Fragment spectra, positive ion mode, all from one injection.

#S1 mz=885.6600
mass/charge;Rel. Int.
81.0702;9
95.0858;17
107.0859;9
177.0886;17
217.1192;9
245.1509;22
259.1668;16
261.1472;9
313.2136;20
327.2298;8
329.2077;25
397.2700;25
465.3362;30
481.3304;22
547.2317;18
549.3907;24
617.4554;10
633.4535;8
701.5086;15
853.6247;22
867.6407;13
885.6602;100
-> By mass alone: 107.0859 C8H11+, 95.0858 C7H11+, 81.0702 C6H9+. It comes off at 510 s.

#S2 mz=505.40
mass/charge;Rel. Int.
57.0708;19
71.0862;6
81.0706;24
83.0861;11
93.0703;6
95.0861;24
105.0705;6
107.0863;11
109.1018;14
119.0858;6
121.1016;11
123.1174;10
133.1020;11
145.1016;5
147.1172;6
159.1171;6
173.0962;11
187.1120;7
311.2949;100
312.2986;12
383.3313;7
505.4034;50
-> By mass alone: 159.1171 C12H15+, 147.1172 C11H15+, 145.1016 C11H13+, 123.1174 C9H15+, 119.0858 C9H11+, 109.1018 C8H13+, 105.0705 C8H9+, 95.0861 C7H11+, 93.0703 C7H9+, 83.0861 C6H11+. It comes off at 510 s.

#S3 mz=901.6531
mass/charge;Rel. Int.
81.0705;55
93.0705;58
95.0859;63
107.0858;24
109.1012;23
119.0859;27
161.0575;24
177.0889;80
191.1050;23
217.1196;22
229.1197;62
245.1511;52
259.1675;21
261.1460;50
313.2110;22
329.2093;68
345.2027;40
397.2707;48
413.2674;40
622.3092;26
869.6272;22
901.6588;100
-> By mass alone: 119.0859 C9H11+, 109.1012 C8H13+, 107.0858 C8H11+, 95.0859 C7H11+, 93.0705 C7H9+, 81.0705 C6H9+. It comes off at 510 s.

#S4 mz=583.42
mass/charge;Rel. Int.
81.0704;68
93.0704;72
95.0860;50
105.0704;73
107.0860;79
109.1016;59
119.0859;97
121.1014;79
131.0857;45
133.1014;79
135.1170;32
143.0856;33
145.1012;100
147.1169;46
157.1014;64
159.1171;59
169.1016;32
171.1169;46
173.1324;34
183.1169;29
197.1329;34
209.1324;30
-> By mass alone: 173.1324 C13H17+, 171.1169 C13H15+, 169.1016 C13H13+, 159.1171 C12H15+, 157.1014 C12H13+, 147.1169 C11H15+, 145.1012 C11H13+, 143.0856 C11H11+, 131.0857 C10H11+, 119.0859 C9H11+, 109.1016 C8H13+, 107.0860 C8H11+, 105.0704 C8H9+, 95.0860 C7H11+, 93.0704 C7H9+, 81.0704 C6H9+. It comes off at 510 s.

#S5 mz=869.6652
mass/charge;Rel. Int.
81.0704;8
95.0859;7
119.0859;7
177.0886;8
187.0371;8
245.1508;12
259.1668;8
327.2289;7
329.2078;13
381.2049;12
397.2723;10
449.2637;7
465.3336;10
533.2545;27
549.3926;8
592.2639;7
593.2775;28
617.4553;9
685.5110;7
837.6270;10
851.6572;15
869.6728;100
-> By mass alone: 119.0859 C9H11+, 95.0859 C7H11+, 81.0704 C6H9+. It comes off at 511 s.

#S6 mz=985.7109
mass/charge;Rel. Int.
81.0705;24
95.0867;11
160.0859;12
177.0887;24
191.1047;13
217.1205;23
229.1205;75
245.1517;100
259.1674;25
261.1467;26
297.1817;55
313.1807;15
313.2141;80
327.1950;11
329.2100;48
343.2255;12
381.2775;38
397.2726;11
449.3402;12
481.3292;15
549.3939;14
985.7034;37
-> Unassigned. It comes off at 511 s.

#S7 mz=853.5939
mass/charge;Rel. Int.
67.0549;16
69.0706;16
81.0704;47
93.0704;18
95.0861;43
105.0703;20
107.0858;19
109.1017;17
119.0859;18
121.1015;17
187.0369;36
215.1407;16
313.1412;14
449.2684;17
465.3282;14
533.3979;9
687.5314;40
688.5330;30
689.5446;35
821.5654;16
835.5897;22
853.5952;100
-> By mass alone: 119.0859 C9H11+, 109.1017 C8H13+, 107.0858 C8H11+, 105.0703 C8H9+, 95.0861 C7H11+, 93.0704 C7H9+, 81.0704 C6H9+. It comes off at 511 s.

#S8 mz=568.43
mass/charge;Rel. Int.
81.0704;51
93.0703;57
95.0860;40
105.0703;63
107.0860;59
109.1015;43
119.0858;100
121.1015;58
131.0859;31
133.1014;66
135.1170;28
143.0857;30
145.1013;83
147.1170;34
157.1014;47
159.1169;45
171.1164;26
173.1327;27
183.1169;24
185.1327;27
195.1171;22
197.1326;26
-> By mass alone: 173.1327 C13H17+, 171.1164 C13H15+, 159.1169 C12H15+, 157.1014 C12H13+, 147.1170 C11H15+, 145.1013 C11H13+, 143.0857 C11H11+, 131.0859 C10H11+, 119.0858 C9H11+, 109.1015 C8H13+, 107.0860 C8H11+, 105.0703 C8H9+, 95.0860 C7H11+, 93.0703 C7H9+, 81.0704 C6H9+. It comes off at 512 s.

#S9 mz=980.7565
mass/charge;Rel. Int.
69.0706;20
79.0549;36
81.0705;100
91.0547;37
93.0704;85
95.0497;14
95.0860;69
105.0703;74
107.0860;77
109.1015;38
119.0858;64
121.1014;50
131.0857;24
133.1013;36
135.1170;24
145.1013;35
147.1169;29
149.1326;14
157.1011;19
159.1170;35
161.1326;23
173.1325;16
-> By mass alone: 173.1325 C13H17+, 161.1326 C12H17+, 159.1170 C12H15+, 157.1011 C12H13+, 149.1326 C11H17+, 147.1169 C11H15+, 145.1013 C11H13+, 131.0857 C10H11+, 119.0858 C9H11+, 109.1015 C8H13+, 107.0860 C8H11+, 105.0703 C8H9+, 95.0860 C7H11+, 95.0497 C6H7O+, 93.0704 C7H9+, 91.0547 C7H7+, 81.0705 C6H9+. Often a marker: 91.0547 (benzyl or tropylium); isomers are possible. It comes off at 512 s.

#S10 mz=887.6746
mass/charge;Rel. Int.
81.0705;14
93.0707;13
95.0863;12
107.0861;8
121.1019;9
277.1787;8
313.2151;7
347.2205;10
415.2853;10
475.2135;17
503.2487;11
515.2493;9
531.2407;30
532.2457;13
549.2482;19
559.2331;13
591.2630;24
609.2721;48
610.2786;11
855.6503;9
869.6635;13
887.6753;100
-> By mass alone: 107.0861 C8H11+, 81.0705 C6H9+. It comes off at 512 s.

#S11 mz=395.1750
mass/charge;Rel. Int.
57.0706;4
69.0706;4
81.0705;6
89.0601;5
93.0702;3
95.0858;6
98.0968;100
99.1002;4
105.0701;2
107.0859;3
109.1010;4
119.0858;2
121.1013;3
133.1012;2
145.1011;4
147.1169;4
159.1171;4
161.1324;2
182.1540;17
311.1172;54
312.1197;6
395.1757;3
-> By mass alone: 98.0968 C6H12N+, 95.0858 C7H11+, 81.0705 C6H9+. It comes off at 513 s.

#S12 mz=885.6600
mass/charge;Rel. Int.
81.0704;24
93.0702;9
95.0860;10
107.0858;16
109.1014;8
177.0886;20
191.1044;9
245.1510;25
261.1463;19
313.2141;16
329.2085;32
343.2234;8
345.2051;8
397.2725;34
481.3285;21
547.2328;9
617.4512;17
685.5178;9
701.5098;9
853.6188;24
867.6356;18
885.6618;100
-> By mass alone: 109.1014 C8H13+, 107.0858 C8H11+, 95.0860 C7H11+, 93.0702 C7H9+, 81.0704 C6H9+. It comes off at 513 s.

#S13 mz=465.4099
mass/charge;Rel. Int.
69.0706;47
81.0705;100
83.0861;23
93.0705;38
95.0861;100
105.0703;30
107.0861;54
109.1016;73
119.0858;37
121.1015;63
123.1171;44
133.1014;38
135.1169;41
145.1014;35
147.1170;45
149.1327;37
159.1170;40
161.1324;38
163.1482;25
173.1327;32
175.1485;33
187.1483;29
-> By mass alone: 173.1327 C13H17+, 163.1482 C12H19+, 161.1324 C12H17+, 159.1170 C12H15+, 149.1327 C11H17+, 147.1170 C11H15+, 145.1014 C11H13+, 123.1171 C9H15+, 119.0858 C9H11+, 109.1016 C8H13+, 107.0861 C8H11+, 105.0703 C8H9+, 95.0861 C7H11+, 93.0705 C7H9+, 83.0861 C6H11+. It comes off at 513 s.

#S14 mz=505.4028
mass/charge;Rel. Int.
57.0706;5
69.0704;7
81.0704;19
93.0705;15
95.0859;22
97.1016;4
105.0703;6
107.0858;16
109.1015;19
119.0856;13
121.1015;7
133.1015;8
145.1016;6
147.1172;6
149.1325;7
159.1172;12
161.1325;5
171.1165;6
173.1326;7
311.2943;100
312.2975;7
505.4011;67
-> By mass alone: 173.1326 C13H17+, 171.1165 C13H15+, 159.1172 C12H15+, 149.1325 C11H17+, 147.1172 C11H15+, 145.1016 C11H13+, 119.0856 C9H11+, 109.1015 C8H13+, 107.0858 C8H11+, 105.0703 C8H9+, 95.0859 C7H11+, 93.0705 C7H9+, 81.0704 C6H9+, 69.0704 C5H9+. It comes off at 514 s.

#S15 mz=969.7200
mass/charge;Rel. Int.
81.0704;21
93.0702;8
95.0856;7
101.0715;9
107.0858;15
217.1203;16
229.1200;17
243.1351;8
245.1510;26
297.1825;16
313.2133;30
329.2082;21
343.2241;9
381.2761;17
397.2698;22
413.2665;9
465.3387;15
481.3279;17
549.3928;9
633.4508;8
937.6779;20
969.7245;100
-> By mass alone: 107.0858 C8H11+, 101.0715 C4H9N2O+, 95.0856 C7H11+, 93.0702 C7H9+, 81.0704 C6H9+. It comes off at 514 s.

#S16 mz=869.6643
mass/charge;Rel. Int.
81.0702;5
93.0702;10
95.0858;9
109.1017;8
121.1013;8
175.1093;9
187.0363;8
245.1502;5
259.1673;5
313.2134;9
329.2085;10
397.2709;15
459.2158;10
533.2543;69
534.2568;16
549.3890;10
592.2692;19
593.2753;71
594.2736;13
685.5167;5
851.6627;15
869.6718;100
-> By mass alone: 109.1017 C8H13+, 95.0858 C7H11+, 93.0702 C7H9+, 81.0702 C6H9+. It comes off at 515 s.

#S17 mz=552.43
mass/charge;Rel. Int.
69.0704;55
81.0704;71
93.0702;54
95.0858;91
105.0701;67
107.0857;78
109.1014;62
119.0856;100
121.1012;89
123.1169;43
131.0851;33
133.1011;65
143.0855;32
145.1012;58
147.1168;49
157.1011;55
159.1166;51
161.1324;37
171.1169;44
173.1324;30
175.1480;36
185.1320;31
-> By mass alone: 173.1324 C13H17+, 171.1169 C13H15+, 161.1324 C12H17+, 159.1166 C12H15+, 157.1011 C12H13+, 147.1168 C11H15+, 145.1012 C11H13+, 143.0855 C11H11+, 131.0851 C10H11+, 123.1169 C9H15+, 119.0856 C9H11+, 109.1014 C8H13+, 107.0857 C8H11+, 105.0701 C8H9+, 95.0858 C7H11+, 93.0702 C7H9+, 81.0704 C6H9+, 69.0704 C5H9+. It comes off at 515 s.

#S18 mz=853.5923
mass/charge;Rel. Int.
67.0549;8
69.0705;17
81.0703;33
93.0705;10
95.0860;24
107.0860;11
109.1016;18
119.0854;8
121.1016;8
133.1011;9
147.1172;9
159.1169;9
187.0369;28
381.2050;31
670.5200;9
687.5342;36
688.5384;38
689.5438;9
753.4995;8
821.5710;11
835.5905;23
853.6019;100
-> By mass alone: 159.1169 C12H15+, 147.1172 C11H15+, 119.0854 C9H11+, 109.1016 C8H13+, 107.0860 C8H11+, 95.0860 C7H11+, 93.0705 C7H9+, 81.0703 C6H9+. It comes off at 515 s.

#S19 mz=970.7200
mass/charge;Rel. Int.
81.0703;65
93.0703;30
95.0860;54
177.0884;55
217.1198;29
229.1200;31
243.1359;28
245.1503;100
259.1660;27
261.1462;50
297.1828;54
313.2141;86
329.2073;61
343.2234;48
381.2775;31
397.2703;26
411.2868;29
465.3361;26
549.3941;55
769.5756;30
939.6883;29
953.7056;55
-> By mass alone: 95.0860 C7H11+, 93.0703 C7H9+, 81.0703 C6H9+. It comes off at 515 s.

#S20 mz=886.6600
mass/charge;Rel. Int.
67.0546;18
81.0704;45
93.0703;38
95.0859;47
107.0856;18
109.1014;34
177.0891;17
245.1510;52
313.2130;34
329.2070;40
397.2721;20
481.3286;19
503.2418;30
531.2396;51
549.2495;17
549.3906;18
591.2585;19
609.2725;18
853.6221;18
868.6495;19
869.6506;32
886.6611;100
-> By mass alone: 109.1014 C8H13+, 107.0856 C8H11+, 95.0859 C7H11+, 93.0703 C7H9+, 81.0704 C6H9+, 67.0546 C5H7+. It comes off at 516 s.

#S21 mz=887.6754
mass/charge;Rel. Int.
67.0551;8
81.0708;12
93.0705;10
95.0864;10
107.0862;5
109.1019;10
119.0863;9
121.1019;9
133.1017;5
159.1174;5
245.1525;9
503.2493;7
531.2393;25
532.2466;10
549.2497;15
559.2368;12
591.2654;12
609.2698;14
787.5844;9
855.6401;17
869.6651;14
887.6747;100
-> By mass alone: 159.1174 C12H15+. It comes off at 516 s.

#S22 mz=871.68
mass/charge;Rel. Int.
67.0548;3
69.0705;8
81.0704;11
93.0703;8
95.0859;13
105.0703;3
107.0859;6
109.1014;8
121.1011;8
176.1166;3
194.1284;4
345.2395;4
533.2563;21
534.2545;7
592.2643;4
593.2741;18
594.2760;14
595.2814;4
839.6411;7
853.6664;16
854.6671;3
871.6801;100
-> By mass alone: 109.1014 C8H13+, 107.0859 C8H11+, 105.0703 C8H9+, 95.0859 C7H11+, 93.0703 C7H9+, 81.0704 C6H9+, 67.0548 C5H7+. It comes off at 516 s.

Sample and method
Source: Euphorbiaceae
Acquired on: Q-Exactive Plus
Study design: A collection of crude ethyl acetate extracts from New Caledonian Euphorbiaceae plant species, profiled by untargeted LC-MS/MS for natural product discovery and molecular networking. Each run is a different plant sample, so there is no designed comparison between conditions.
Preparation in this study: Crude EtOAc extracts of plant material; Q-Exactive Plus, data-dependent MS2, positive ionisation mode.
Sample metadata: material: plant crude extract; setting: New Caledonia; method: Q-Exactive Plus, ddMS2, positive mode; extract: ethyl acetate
Study: New Caledonian Euphorbiaceae part1
